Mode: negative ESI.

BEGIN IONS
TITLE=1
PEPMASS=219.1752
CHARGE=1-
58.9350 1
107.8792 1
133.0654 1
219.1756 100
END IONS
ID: Ion C15H23O-, likely [M-H]- of C15H24O; structure open. Eluted at 103 s.

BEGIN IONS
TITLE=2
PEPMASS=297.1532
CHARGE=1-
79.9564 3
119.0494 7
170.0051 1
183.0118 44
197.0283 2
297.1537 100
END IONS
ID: Tentatively 4-decan-3-ylbenzenesulfonic acid, CCCCCCCC(CC)c1ccc(S(=O)(=O)O)cc1 or a related isomer (C16H26O3S, [M-H]-). Class: Benzene and substituted derivatives. Confidence 0.51. Eluted at 162 s.
Possible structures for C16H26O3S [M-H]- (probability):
- 4-decan-3-ylbenzenesulfonic acid, CCCCCCCC(CC)c1ccc(S(=O)(=O)O)cc1 (26%)
- 4-decan-5-ylbenzenesulfonic acid, CCCCCC(CCCC)c1ccc(S(=O)(=O)O)cc1 (13%)
- C10-LAS, CCCCCCC(CCC)c1ccc(S(=O)(=O)O)cc1 (10%)
- 4-decan-2-ylbenzenesulfonic acid, CCCCCCCCC(C)c1ccc(S(=O)(=O)O)cc1 (9%)
- something else (42%)

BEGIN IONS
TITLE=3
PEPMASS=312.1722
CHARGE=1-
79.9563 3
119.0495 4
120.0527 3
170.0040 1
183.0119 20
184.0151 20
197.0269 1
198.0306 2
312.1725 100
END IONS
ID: Composition C17H27O3S-; not identified further. The selected precursor is its M+1 isotope peak. Eluted at 166 s.

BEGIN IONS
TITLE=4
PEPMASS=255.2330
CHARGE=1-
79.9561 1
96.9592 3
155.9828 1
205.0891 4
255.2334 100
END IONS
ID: Composition C16H31O2-; not identified further. This scan alone may not settle the call. Eluted at 168 s.

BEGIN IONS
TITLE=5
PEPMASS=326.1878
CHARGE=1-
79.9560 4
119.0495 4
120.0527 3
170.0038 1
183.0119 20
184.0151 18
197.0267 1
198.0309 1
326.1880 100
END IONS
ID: Composition C18H29O3S-; not identified further. The selected precursor is its M+1 isotope peak. Eluted at 168 s.

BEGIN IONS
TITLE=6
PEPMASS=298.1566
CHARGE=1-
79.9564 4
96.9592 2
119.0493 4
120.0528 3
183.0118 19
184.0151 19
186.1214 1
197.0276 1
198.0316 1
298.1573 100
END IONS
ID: Composition C16H25O3S-; not identified further. The selected precursor is its M+1 isotope peak. Eluted at 171 s.

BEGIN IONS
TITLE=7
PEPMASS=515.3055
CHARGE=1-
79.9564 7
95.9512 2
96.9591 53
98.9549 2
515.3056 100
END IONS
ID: Ion C27H47O7S-, likely [M-H]- of C27H48O7S; structure open. Eluted at 171 s.

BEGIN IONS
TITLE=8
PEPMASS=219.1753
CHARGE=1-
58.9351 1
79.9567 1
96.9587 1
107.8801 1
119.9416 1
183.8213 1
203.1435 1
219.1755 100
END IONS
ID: Best ion formula, uncertain: C15H23O-. Eluted at 180 s.

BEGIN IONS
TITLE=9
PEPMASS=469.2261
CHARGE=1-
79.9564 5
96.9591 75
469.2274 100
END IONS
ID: Ion C24H37O7S-, likely [M-H]- of C24H38O7S; structure open. Eluted at 201 s.

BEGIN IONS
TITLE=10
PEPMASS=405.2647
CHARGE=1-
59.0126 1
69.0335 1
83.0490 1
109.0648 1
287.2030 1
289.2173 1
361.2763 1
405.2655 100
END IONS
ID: Precursor loses CO2 to 361.2763. Tentatively 3-Dehydrocholic acid, CC(CCC(=O)O)C1CCC2C3C(O)CC4CC(=O)CCC4(C)C3CC(O)C12C (C24H38O5, [M-H]-). Eluted at 204 s.

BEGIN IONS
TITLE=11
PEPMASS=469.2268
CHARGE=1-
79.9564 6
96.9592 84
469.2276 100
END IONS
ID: Ion C24H37O7S-, likely [M-H]- of C24H38O7S; structure open. Eluted at 206 s.

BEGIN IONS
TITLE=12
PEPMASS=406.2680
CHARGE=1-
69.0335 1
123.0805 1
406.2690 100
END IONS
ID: Composition C24H37O5-; not identified further. The selected precursor is its M+1 isotope peak. Eluted at 209 s.

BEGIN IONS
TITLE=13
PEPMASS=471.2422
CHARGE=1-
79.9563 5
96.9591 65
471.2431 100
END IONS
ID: Best ion formula, uncertain: C24H39O7S-. This scan alone may not settle the call. Eluted at 211 s.

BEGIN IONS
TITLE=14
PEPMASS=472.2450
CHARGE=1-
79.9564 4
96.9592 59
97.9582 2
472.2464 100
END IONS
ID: Composition C24H39O7S-; not identified further. The selected precursor is its M+1 isotope peak. Eluted at 213 s.

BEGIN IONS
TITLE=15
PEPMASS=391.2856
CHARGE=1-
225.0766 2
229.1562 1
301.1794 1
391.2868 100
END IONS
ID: Best ion formula, uncertain: C24H39O4-. Eluted at 215 s.

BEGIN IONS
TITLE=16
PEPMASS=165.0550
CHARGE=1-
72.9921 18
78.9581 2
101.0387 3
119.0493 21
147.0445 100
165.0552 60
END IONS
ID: Precursor loses H2O to 147.0445, CH2O2 to 119.0493. Best ion formula, uncertain: C9H9O3-. The call may need more than this one scan. Confidence 0.54. Eluted at 218 s.

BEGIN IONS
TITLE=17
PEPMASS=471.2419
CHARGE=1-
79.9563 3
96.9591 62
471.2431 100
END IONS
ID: Composition C24H39O7S-; not identified further. This scan alone may not settle the call. Eluted at 223 s.

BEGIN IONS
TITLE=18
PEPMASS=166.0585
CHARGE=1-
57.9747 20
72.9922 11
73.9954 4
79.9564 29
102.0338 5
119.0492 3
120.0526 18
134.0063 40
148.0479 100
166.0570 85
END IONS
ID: Precursor loses H2O to 148.0479. The spectrum may be mixed. Eluted at 228 s.

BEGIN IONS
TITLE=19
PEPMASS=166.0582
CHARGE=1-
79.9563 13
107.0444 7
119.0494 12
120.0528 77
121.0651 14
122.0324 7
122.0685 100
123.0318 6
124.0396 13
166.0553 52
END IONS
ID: Precursor loses CO2 to 122.0685, CH2O2 to 120.0528. Eluted at 304 s.

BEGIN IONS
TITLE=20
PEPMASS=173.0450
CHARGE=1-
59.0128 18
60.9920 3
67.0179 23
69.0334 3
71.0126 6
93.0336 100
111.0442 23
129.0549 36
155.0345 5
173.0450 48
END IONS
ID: Precursor loses CO2 to 129.0549. Best ion formula, uncertain: C7H9O5-. The call may need more than this one scan. Eluted at 342 s.

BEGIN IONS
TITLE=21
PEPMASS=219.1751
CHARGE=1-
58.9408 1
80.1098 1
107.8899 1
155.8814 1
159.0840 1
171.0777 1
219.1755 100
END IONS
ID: Best ion formula, uncertain: C15H23O-. This scan alone may not settle the call. Eluted at 345 s.

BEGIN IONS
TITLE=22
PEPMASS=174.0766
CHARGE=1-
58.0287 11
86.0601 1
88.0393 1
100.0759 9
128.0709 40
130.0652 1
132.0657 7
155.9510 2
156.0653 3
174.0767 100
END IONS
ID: Precursor loses C2H2O to 132.0657, CH2O2 to 128.0709, C2H2O3 to 100.0759. Eluted at 378 s.

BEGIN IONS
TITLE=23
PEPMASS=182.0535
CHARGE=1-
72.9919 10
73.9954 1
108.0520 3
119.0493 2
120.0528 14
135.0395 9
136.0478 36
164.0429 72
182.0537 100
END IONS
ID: Precursor loses H2O to 164.0429, CH2O2 to 136.0478. Eluted at 387 s.

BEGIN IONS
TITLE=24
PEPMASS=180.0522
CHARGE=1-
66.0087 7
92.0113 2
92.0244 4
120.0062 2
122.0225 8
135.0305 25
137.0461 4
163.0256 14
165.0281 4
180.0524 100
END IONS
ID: Precursor loses NH3 to 163.0256, HNCO to 137.0461, CH3NO to 135.0305. Tentative formulas, best first: C6H14NOS2- (score 0.28, explains 49%). Eluted at 444 s.

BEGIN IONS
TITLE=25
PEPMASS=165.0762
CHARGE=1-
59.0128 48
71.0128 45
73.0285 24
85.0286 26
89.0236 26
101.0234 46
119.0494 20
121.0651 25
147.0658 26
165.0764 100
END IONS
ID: Precursor loses H2O to 147.0658. Composition C6H13O5-; not identified further. This scan alone may not settle the call. Eluted at 475 s.

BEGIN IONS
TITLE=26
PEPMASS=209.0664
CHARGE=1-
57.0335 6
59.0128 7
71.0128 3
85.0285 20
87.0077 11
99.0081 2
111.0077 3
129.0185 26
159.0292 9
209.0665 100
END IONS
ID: Composition C7H13O7-; not identified further. This ion alone may not settle the call. Eluted at 530 s.

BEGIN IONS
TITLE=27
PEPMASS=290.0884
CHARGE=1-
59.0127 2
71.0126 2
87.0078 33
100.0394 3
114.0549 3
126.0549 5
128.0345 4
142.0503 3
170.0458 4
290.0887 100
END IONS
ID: Precursor loses C6H10O5 to 128.0345, C8H13NO5 to 87.0078. Composition C11H16NO8-; not identified further. This scan alone may not settle the call. Eluted at 533 s.

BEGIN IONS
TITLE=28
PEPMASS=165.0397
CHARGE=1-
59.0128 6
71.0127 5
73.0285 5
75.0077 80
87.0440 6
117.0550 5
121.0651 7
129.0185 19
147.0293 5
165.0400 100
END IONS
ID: Precursor loses 2 H2O to 129.0185. Best ion formula, uncertain: C5H9O6-. This scan alone may not settle the call. Eluted at 549 s.

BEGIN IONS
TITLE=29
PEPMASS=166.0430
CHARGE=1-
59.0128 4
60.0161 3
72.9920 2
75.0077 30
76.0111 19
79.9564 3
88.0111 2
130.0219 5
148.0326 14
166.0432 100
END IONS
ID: Precursor loses H2O to 148.0326, 2 H2O to 130.0219. Eluted at 589 s.

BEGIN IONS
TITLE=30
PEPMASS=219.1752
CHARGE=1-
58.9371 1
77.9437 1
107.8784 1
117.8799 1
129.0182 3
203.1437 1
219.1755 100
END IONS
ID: Best ion formula, uncertain: C15H23O-. This scan alone may not settle the call. Eluted at 591 s.

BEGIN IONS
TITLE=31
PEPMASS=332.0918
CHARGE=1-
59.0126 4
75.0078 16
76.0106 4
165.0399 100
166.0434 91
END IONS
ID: Tentative formulas, best first: C12H18N3O6S- (score 0.27, explains 89%). Eluted at 591 s.

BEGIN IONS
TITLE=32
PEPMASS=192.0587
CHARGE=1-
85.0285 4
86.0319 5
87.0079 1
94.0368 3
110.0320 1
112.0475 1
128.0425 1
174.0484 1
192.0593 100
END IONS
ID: Precursor loses CH2O2 + H2O to 128.0425. Best ion formula, uncertain: C7H11O6-. The selected precursor is its M+1 isotope peak. Eluted at 592 s.

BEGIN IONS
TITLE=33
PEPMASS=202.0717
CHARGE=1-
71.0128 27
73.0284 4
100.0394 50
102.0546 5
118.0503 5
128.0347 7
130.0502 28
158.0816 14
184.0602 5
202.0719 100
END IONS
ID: Precursor loses H2O to 184.0602, CO2 to 158.0816. Composition C8H12NO5-; not identified further. This scan alone may not settle the call. Eluted at 605 s.

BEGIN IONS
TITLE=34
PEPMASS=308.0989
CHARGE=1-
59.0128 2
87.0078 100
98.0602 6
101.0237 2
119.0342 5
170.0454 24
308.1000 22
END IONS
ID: Best ion formula, uncertain: C11H18NO9-. This ion alone may not settle the call. Eluted at 622 s.

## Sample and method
Source: Homo sapiens
Acquired on: Thermo Q Exactive HF hybrid Orbitrap
Study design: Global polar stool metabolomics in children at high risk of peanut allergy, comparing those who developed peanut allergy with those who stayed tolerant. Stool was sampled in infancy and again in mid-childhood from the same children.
Time: infancy
Clinical group: peanut allergic
Material: feces
Run details: allergic infant: Allergic infant; chromatography: HILIC; SeQuant ZIC-pHILIC (150 x 2.1 mm,5um)
Data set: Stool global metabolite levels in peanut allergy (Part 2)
